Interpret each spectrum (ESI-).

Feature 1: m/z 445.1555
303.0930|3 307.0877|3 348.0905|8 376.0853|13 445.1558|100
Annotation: Best ion formula, uncertain: C29H21N2O3-.
Peaks:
- 307.0877 C21H11N2O- loss of C8H10O2
- 348.0905 C23H12N2O2-•
- 445.1558 precursor

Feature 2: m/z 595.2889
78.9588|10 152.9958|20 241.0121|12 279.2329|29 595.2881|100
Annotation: Probably LPI 18:2, C27H49O12P, as [M-H]-.
Peaks:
- 78.9588 O3P-
- 152.9958 C3H6O5P-
- 241.0121 C6H10O8P-
- 279.2329 C18H31O2-
- 595.2881 precursor

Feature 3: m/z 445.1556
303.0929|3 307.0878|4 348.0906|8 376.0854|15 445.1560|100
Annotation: Best ion formula, uncertain: C29H21N2O3-.
Peaks:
- 307.0878 C21H11N2O- loss of C8H10O2
- 348.0906 C23H12N2O2-•
- 445.1560 precursor

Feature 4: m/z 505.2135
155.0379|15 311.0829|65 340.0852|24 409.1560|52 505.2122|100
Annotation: Best ion formula, uncertain: C32H29N2O4-.
Peaks:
- 311.0829 C20H11N2O2- loss of C12H18O2
- 340.0852 C21H12N2O3-•
- 409.1560 C26H21N2O3- loss of C6H8O
- 505.2122 precursor

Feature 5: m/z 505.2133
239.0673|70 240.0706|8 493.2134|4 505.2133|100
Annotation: Best ion formula, uncertain: C32H29N2O4-. A better scan would help confirm this.

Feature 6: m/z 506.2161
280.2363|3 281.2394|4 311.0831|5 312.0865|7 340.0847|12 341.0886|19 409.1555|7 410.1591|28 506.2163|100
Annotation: The ion is C32H29N2O4-. The selected precursor is its M+1 isotope peak.

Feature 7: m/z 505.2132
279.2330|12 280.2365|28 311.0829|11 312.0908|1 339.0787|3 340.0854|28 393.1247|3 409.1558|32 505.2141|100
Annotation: Tentatively Asterriquinone, C=CC(C)(C)n1cc(C2=C(O)C(=O)C(c3cn(C(C)(C)C=C)c4ccccc34)=C(O)C2=O)c2ccccc21 (C32H30N2O4, [M-H]-). Class: Indoles and derivatives.
Chance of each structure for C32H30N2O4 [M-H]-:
- Asterriquinone, C=CC(C)(C)n1cc(C2=C(O)C(=O)C(c3cn(C(C)(C)C=C)c4ccccc34)=C(O)C2=O)c2ccccc21, p=0.56
- C=CC(C)(C)n1cc(C2=C(O)C(=O)C(c3cc4ccccc4n3C(C)(C)C=C)=C(O)C2=O)c2ccccc21, p=0.06
- C=CC(C)(C)c1[nH]c2ccccc2c1C1=C(O)C(=O)C(c2cn(C(C)(C)C=C)c3ccccc23)=C(O)C1=O (in silico), p=0.05
- not listed, p=0.33
Peaks:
- 311.0829 C20H11N2O2- loss of C12H18O2
- 340.0854 C21H12N2O3-•
- 393.1247 C25H17N2O3- loss of C7H12O
- 409.1558 C26H21N2O3- loss of C6H8O
- 505.2141 precursor

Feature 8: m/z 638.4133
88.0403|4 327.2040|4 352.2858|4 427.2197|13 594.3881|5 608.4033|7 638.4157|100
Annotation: Ion C32H56N5O8-, likely [M-H]- of C32H57N5O8; structure open. A better scan would help confirm this.
Peaks:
- 88.0403 C3H6NO2-
- 327.2040 C15H27N4O4-
- 352.2858 C21H38NO3-
- 427.2197 C19H31N4O7-
- 594.3881 C30H52N5O7- loss of C2H4O
- 608.4033 C31H54N5O7- loss of CH2O
- 638.4157 precursor
